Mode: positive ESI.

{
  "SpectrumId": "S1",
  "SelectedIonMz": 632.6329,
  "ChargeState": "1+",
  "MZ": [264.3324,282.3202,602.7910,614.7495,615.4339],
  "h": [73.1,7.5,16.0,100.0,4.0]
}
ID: Composition C42H82NO2+; not identified further. A better scan would help confirm this. Some main peaks are unassigned, so the spectrum may be mixed. RT 3795 s.

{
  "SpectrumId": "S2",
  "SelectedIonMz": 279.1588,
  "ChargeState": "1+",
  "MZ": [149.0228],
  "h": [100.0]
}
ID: Tentatively Dibutyl phthalate, CCCCOC(=O)c1ccccc1C(=O)OCCCC or a related isomer (C16H22O4, [M+H]+). RT 3786 s.
Possible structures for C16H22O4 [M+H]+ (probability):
Dibutyl phthalate, CCCCOC(=O)c1ccccc1C(=O)OCCCC 0.52
Diisobutyl phthalate, CC(C)COC(=O)c1ccccc1C(=O)OCC(C)C 0.07
MEHP, CCCCC(CC)COC(=O)c1ccccc1C(=O)O 0.05
not listed 0.36
Annotated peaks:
149.0228: C8H5O3+

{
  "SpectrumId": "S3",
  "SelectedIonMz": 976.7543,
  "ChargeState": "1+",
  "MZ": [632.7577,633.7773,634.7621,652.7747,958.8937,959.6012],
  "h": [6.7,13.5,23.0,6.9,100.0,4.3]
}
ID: Ion formula probably C54H104NO13+. What was isolated is the M+2 isotope of that ion. RT 3732 s.

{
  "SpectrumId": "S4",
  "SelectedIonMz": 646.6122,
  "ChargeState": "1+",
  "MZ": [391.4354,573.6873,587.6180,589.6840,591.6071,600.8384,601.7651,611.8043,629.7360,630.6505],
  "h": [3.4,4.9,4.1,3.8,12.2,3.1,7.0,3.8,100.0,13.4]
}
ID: Ion formula probably C42H80NO3+. A better scan would help confirm this. Some main peaks are unassigned, so the spectrum may be mixed. RT 3726 s.

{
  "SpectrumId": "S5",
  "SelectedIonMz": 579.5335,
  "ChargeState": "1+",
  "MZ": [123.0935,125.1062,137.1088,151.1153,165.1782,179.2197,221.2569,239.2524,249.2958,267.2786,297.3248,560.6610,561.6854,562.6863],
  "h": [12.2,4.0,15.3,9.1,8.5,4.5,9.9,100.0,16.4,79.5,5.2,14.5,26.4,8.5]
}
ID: Composition C37H71O4+; not identified further. A better scan would help confirm this. RT 3783 s.

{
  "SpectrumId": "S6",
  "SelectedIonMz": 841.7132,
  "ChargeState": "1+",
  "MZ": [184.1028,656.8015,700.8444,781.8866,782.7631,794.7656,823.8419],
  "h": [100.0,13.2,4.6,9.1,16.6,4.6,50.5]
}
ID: Ion formula probably C49H98N2O6P+. A better scan would help confirm this. RT 3822 s.

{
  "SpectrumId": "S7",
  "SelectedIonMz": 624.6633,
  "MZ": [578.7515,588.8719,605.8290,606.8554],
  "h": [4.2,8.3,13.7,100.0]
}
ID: Reads as inorganic or metal-containing ion. A better scan would help confirm this. RT 3839 s.

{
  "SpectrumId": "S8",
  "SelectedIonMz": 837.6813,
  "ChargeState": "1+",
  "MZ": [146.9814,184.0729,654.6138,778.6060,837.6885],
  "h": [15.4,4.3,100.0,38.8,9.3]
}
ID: Probably SM 42:1;O2, C47H95N2O6P, as [M+Na]+. RT 3824 s.
Annotated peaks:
146.9814: C2H5NaO4P+
778.6060: C44H86NNaO6P+ (C3H9N lost)
837.6885: C47H95N2NaO6P+ (precursor)

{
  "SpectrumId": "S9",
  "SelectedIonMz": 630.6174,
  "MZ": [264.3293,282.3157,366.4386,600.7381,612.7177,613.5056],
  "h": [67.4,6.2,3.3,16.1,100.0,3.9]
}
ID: Composition C42H80NO2+; not identified further. A better scan would help confirm this. Some main peaks are unassigned, so the spectrum may be mixed. RT 3804 s.

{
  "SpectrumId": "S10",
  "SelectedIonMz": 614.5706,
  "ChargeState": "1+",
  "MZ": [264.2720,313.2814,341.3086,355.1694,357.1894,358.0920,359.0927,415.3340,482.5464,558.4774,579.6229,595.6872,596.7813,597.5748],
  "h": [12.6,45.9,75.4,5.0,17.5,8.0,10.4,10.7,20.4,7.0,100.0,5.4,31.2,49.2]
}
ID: Ion formula probably C37H76NO5+. Some main peaks are unassigned, so the spectrum may be mixed. RT 3782 s.

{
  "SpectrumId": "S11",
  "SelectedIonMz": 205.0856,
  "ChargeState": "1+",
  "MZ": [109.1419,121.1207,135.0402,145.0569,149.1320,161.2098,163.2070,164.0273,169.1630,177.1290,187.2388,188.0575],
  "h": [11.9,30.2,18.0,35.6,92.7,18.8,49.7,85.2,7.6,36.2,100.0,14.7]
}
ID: Composition C12H13O3+; not identified further. A better scan would help confirm this. Some main peaks are unassigned, so the spectrum may be mixed. RT 3779 s.

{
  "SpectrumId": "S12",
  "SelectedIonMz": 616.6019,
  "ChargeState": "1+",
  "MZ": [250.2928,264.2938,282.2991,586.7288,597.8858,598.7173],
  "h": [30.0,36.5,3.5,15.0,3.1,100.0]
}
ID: Composition C41H78NO2+; not identified further. A better scan would help confirm this. Some main peaks are unassigned, so the spectrum may be mixed. RT 3759 s.

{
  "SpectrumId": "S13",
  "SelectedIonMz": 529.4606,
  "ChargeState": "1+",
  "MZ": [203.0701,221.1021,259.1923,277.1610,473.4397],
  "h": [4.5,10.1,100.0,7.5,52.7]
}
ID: Composition C35H61O3+; not identified further. A better scan would help confirm this. Some main peaks are unassigned, so the spectrum may be mixed. RT 3776 s.

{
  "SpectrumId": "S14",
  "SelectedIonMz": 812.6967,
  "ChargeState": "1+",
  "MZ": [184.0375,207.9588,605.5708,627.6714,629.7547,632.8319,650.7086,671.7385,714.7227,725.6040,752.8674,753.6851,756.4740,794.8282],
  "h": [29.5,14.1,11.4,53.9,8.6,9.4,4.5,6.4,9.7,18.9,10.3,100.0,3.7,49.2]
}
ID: Ion formula probably C48H94NO8+. A better scan would help confirm this. RT 3786 s.

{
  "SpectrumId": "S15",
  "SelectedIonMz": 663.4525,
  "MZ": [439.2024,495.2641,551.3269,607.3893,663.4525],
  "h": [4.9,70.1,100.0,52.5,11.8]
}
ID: Likely Tris(2,4-di-tert-butylphenyl)phosphate, CC(C)(C)c1ccc(OP(=O)(Oc2ccc(C(C)(C)C)cc2C(C)(C)C)Oc2ccc(C(C)(C)C)cc2C(C)(C)C)c(C(C)(C)C)c1 or a close isomer (C42H63O4P, [M+H]+). Likely class: Organic phosphoric acids and derivatives. RT 3745 s.
Possible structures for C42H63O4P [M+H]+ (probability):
Tris(2,4-di-tert-butylphenyl)phosphate, CC(C)(C)c1ccc(OP(=O)(Oc2ccc(C(C)(C)C)cc2C(C)(C)C)Oc2ccc(C(C)(C)C)cc2C(C)(C)C)c(C(C)(C)C)c1 0.40
tris(3,5-ditert-butylphenyl) phosphate, CC(C)(C)c1cc(OP(=O)(Oc2cc(C(C)(C)C)cc(C(C)(C)C)c2)Oc2cc(C(C)(C)C)cc(C(C)(C)C)c2)cc(C(C)(C)C)c1 0.04
not listed 0.56
Annotated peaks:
439.2024: C26H32O4P+
495.2641: C30H40O4P+
551.3269: C34H48O4P+
607.3893: C38H56O4P+ (C4H8 lost)
663.4525: C42H64O4P+ (precursor)

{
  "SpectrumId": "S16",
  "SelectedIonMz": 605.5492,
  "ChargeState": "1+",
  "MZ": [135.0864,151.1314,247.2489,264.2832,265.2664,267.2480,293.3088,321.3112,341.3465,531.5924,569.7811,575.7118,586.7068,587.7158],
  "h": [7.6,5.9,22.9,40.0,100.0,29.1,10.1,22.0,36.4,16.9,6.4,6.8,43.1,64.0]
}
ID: Composition C39H73O4+; not identified further. A better scan would help confirm this. RT 3799 s.

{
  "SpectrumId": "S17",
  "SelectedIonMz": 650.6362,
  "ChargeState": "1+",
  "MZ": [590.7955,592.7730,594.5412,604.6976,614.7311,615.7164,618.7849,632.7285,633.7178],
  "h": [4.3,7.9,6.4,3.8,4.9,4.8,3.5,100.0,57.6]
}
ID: Reads as inorganic or metal-containing ion. RT 3821 s.

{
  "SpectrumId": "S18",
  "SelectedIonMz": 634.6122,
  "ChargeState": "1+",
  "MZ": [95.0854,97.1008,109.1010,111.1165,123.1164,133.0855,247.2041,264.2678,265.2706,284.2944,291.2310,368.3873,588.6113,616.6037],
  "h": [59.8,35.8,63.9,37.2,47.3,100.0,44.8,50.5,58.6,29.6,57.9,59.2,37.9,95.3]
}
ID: Ion C41H80NO3+, likely [M+H]+ of C41H79NO3; structure open. RT 3761 s.
Annotated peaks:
95.0854: C7H11+
97.1008: C7H13+
109.1010: C8H13+
111.1165: C8H15+
123.1164: C9H15+
247.2041: C17H27O+
264.2678: C18H34N+
284.2944: C18H38NO+
291.2310: C19H31O2+
368.3873: C24H50NO+
616.6037: C41H78NO2+ (H2O lost)

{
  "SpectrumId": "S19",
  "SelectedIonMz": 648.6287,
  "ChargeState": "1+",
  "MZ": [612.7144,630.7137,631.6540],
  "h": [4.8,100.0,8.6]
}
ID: Composition C42H82NO3+; not identified further. A better scan would help confirm this. Some main peaks are unassigned, so the spectrum may be mixed. RT 3807 s.

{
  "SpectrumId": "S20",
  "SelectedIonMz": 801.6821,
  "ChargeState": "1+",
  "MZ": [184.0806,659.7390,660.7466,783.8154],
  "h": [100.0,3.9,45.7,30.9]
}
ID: Composition C46H94N2O6P+; not identified further. A better scan would help confirm this. RT 3741 s.

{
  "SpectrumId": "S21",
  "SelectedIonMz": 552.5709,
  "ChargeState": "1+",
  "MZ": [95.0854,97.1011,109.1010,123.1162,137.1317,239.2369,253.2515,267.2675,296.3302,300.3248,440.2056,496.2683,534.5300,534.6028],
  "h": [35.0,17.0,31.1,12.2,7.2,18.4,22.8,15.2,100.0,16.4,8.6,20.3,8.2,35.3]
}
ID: Low-mass fragments fit 137.1317 C10H17+, 123.1162 C9H15+, 109.1010 C8H13+, 97.1011 C7H13+, 95.0854 C7H11+. No confident formula. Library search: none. RT 3753 s.

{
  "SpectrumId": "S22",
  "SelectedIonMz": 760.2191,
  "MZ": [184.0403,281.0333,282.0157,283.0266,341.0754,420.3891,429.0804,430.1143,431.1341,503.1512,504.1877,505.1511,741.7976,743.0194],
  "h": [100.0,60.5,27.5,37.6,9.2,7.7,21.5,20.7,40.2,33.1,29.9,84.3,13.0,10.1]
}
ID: Reads as siloxane background ion. A better scan would help confirm this. RT 3793 s.

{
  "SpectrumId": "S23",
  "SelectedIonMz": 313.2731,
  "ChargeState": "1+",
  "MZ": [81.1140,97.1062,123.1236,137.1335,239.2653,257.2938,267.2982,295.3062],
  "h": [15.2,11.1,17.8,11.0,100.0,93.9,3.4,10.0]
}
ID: Ion formula probably C19H37O3+. A better scan would help confirm this. Some main peaks are unassigned, so the spectrum may be mixed. RT 3790 s.

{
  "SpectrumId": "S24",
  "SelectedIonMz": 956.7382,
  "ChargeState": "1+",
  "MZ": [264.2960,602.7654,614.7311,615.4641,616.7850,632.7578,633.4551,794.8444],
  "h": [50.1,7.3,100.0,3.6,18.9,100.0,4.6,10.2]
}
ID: Composition C54H102NO12+; not identified further. A better scan would help confirm this. Some main peaks are unassigned, so the spectrum may be mixed. RT 3737 s.

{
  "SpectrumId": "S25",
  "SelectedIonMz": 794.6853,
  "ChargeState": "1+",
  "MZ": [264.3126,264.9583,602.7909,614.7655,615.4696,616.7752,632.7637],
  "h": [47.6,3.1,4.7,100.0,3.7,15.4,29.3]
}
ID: Composition C48H92NO7+; not identified further. A better scan would help confirm this. Some main peaks are unassigned, so the spectrum may be mixed. RT 3793 s.

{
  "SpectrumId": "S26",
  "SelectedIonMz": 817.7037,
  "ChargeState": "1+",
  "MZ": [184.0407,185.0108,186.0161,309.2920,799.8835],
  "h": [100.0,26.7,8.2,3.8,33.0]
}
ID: Ion formula probably C47H96N2O6P+. What was isolated is the M+2 isotope of that ion. RT 3818 s.

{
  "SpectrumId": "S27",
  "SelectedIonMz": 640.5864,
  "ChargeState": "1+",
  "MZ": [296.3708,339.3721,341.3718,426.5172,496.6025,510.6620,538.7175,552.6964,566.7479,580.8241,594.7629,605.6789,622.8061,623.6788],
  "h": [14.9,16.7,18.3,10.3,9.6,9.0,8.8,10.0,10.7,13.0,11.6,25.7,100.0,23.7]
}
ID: Composition C39H78NO5+; not identified further. A better scan would help confirm this. Some main peaks are unassigned, so the spectrum may be mixed. RT 3796 s.

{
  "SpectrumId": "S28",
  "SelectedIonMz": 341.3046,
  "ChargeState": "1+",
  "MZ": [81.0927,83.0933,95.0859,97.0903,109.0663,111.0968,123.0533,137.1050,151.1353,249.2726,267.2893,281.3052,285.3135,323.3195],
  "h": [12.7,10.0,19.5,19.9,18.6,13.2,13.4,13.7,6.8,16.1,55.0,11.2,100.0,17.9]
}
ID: Ion formula probably C21H41O3+. RT 3791 s.

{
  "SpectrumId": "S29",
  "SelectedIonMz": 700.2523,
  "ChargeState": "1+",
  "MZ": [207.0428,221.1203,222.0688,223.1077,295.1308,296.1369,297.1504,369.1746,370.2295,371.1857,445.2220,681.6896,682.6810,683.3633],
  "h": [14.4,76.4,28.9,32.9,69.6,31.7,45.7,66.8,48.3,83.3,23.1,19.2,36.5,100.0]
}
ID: Reads as siloxane background ion. A better scan would help confirm this. RT 3800 s.

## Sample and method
Organism: Homo sapiens
Acquired on: LTQ Orbitrap Velos
Study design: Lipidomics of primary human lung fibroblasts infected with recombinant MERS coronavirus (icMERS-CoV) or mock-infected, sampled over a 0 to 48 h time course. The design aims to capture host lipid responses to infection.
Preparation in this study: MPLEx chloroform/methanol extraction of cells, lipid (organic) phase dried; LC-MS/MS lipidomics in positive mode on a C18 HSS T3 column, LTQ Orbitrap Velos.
Material: primary lung fibroblasts
Time: 12 h
Method: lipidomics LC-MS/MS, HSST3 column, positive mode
Treatment: mock infection (control)
Study: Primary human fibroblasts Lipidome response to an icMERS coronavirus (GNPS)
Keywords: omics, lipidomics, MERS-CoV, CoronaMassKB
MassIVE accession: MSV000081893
